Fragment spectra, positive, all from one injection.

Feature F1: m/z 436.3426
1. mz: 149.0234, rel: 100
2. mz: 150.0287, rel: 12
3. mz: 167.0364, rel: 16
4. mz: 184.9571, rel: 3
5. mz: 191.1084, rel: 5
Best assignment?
C26H46NO4+; most likely C26H42O4 as [M+NH4]+. No structure assigned. Likely class: Benzene and substituted derivatives. Estimated probability 0.84. Elutes at 3.5 min.
Peaks: m/z 149.0234 C8H5O3+
Structure candidates for C26H42O4 [M+NH4]+, most likely first: 0.10 Dinonyl phthalate, CCCCCCCCCOC(=O)c1ccccc1C(=O)OCCCCCCCCC; 0.03 dinonan-2-yl benzene-1,3-dicarboxylate, CCCCCCCC(C)OC(=O)c1cccc(C(=O)OC(C)CCCCCCC)c1; 0.03 Di(2,6-dimethyl-4-heptyl) phthalate, CC(C)CC(CC(C)C)OC(=O)c1ccccc1C(=O)OC(CC(C)C)CC(C)C; 0.84 not listed

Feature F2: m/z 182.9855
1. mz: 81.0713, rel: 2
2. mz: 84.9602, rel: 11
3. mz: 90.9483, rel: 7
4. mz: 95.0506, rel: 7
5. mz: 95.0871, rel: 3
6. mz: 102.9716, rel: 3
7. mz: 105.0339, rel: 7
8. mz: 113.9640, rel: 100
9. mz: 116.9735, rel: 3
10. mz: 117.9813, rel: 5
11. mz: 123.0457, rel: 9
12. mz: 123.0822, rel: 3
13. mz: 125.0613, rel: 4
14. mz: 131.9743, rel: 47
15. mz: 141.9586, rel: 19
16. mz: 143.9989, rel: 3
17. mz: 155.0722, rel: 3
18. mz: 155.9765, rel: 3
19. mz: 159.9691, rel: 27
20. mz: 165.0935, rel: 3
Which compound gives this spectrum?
Reads as inorganic or metal-containing ion. Estimated probability 0.80. Elutes at 3.6 min.

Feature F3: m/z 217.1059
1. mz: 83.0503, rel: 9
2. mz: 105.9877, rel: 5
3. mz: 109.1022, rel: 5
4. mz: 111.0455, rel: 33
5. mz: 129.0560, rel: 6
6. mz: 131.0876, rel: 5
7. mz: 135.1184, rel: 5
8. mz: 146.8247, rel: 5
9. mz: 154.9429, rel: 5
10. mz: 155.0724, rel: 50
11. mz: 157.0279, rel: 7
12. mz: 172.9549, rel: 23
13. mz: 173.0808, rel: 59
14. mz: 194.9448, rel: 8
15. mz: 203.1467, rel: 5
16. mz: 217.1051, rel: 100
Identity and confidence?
Ion formula probably C9H14N4NaO+. This spectrum alone may not be enough to confirm it. Elutes at 3.6 min.

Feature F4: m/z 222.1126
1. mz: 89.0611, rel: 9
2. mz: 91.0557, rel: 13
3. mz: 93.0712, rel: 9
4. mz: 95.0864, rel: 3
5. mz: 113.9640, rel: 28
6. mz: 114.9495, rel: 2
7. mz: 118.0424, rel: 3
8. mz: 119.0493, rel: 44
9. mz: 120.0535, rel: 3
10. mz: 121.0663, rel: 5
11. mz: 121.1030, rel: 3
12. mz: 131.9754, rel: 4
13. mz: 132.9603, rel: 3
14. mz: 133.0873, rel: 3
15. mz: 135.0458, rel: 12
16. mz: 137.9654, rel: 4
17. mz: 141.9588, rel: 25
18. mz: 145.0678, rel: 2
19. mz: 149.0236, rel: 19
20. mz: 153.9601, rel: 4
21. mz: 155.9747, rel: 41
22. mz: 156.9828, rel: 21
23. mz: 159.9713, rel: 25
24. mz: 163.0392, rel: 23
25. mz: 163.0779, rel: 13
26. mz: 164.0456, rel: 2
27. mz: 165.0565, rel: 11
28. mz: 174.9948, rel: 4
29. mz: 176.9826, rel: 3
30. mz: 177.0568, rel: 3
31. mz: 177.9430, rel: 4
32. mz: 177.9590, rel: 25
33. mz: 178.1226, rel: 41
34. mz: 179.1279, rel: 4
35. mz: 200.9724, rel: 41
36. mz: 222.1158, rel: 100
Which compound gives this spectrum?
Neutral losses: CO2 to 178.1226, C3H9N to 163.0392, C5H7NO3 to 93.0712. By mass alone: 95.0864 C7H11+. No formula scored well. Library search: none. Elutes at 3.6 min.

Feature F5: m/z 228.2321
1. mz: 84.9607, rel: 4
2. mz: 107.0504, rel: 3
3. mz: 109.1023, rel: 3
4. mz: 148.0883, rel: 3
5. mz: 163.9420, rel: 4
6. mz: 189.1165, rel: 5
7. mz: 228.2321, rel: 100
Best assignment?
Ion formula probably C14H30NO+. This scan alone may not settle the call. Elutes at 3.6 min.

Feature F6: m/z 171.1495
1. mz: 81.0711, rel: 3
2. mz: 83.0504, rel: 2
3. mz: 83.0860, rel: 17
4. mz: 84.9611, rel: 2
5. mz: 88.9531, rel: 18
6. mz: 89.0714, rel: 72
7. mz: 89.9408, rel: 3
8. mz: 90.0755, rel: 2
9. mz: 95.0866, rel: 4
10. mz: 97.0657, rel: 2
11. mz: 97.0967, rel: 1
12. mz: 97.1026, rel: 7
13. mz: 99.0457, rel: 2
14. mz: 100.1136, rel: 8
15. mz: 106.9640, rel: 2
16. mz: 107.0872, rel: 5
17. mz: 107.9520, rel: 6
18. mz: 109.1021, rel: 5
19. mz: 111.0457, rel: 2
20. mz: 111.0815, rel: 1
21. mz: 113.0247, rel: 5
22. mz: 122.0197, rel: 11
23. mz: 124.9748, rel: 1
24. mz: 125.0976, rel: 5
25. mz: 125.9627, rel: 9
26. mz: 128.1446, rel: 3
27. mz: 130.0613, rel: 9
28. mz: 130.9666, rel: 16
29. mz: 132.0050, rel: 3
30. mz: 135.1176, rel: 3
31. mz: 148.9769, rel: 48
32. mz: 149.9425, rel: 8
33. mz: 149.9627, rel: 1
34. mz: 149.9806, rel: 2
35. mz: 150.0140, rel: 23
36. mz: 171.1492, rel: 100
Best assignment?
The ion is C9H19N2O+. This scan alone may not settle the call. Elutes at 3.6 min.

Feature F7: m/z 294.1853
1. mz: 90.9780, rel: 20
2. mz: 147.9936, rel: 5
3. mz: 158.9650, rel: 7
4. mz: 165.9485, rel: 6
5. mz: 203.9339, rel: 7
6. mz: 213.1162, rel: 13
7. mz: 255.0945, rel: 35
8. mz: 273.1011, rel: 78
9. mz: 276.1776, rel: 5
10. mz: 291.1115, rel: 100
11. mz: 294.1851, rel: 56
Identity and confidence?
Ion formula probably C20H24NO+. Another ion of the same compound would help confirm this. Much of the strong signal is not assigned to this ion. Elutes at 3.6 min.

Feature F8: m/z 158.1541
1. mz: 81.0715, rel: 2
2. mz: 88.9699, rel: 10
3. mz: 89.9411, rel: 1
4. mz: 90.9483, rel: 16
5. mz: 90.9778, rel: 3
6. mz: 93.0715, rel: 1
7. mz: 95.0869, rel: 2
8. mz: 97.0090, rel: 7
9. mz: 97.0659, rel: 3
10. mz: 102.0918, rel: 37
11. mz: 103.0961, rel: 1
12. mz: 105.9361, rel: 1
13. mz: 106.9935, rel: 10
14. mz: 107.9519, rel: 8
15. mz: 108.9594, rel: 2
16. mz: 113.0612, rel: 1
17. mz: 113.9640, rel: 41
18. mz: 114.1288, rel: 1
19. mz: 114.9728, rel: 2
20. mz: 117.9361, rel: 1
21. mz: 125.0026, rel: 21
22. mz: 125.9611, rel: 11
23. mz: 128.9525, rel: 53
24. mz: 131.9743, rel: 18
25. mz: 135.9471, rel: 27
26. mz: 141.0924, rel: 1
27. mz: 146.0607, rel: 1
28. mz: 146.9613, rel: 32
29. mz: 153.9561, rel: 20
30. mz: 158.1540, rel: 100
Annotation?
Ion formula probably C9H20NO+. Much of the strong signal is not assigned to this ion. Elutes at 3.6 min.

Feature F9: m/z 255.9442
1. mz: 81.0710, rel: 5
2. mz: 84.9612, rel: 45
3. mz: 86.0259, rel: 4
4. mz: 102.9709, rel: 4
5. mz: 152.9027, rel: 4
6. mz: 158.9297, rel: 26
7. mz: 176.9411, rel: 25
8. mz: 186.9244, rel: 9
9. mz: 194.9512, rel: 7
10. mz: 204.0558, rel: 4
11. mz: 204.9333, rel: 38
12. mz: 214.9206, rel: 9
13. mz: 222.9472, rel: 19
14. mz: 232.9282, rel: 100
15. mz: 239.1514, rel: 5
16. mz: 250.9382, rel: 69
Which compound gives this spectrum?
Reads as inorganic or metal-containing ion. Estimated probability 0.80. Elutes at 3.7 min.

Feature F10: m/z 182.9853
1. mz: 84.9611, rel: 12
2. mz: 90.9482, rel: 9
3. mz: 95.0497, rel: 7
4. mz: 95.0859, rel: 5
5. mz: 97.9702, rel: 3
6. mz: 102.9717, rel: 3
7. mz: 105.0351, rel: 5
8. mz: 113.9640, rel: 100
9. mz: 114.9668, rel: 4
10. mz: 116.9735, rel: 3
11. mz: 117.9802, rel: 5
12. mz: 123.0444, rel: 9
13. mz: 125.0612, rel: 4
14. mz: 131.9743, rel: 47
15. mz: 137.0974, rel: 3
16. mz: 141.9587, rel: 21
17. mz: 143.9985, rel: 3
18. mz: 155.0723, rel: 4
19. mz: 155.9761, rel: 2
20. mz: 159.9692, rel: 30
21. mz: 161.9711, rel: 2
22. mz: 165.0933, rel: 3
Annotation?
Reads as inorganic or metal-containing ion. Estimated probability 0.80. Elutes at 3.7 min.

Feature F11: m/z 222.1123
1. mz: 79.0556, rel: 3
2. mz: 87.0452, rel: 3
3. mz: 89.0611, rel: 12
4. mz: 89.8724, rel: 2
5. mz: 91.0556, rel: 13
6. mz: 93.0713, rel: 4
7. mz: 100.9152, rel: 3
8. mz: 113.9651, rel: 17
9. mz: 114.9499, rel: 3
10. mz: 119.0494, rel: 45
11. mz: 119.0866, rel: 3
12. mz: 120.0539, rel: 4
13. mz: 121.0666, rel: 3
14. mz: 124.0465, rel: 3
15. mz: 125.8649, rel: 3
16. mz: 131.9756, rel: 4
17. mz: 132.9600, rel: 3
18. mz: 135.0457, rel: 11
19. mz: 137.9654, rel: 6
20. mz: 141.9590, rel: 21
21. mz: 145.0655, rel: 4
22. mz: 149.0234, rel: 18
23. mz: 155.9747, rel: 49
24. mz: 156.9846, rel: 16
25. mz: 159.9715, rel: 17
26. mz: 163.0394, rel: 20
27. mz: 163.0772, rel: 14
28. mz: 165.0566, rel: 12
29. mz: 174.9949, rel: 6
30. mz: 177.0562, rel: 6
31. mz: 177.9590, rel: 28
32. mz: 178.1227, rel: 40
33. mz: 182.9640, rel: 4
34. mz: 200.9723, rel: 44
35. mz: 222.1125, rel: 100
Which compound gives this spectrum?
The ion is C12H16NO3+. Elutes at 3.7 min.

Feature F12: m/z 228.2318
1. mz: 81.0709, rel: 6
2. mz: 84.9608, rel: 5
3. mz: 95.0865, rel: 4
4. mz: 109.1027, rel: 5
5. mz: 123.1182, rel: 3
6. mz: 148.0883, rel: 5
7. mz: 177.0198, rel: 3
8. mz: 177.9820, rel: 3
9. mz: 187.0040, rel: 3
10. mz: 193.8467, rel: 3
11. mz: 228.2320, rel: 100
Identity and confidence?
Ion formula probably C14H30NO+. Elutes at 3.7 min.

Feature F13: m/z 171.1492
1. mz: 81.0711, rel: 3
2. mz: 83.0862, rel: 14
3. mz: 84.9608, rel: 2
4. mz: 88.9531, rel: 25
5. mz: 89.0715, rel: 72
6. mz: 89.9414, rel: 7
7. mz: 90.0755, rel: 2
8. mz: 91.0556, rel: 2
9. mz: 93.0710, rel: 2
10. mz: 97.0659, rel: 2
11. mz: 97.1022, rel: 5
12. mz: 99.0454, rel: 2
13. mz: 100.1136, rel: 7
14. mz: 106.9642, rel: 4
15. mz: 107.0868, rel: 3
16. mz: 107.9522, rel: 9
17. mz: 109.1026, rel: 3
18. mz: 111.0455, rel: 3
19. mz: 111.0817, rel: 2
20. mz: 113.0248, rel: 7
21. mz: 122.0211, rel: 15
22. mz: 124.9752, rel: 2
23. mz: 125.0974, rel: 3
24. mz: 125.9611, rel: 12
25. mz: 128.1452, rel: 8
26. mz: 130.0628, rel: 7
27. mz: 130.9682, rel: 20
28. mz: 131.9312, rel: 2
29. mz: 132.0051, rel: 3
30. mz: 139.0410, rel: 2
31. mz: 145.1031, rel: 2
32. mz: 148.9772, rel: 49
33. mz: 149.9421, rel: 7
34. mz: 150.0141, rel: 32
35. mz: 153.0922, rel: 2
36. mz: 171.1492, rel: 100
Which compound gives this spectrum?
The ion is C9H19N2O+. This scan alone may not settle the call. Elutes at 3.7 min.

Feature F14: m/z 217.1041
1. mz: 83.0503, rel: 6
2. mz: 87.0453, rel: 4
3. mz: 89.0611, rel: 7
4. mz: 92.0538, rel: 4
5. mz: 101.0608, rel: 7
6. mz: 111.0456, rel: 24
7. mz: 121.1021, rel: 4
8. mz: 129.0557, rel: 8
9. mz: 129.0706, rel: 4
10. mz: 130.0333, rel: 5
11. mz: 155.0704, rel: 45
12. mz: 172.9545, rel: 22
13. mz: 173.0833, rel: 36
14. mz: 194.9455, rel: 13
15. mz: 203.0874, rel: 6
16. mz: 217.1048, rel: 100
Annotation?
By mass alone: 129.0706 C10H9+. No formula scored well. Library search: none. Elutes at 3.9 min.

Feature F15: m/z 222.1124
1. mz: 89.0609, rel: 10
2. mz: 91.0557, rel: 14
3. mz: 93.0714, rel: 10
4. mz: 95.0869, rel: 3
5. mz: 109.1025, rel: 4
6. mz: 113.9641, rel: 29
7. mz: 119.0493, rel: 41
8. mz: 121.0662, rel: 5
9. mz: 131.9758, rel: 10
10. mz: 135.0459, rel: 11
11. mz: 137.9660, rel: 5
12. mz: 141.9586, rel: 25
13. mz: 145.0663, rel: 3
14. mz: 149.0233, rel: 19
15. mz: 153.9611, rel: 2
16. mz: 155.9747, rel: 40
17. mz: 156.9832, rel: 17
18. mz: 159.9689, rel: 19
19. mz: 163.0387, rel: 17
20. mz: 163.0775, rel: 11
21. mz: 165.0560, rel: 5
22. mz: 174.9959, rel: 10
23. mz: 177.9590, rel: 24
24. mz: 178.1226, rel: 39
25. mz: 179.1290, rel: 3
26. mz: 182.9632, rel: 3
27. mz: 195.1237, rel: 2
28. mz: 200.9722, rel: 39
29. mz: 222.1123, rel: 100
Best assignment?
The ion is C12H16NO3+. Elutes at 3.9 min.

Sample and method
Acquired on: Q Exactive
Preparation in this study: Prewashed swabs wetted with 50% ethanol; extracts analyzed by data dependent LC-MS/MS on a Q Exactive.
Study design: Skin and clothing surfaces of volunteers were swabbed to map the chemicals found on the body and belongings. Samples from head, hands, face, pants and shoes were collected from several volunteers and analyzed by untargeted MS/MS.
Run type: pooled QC
Project: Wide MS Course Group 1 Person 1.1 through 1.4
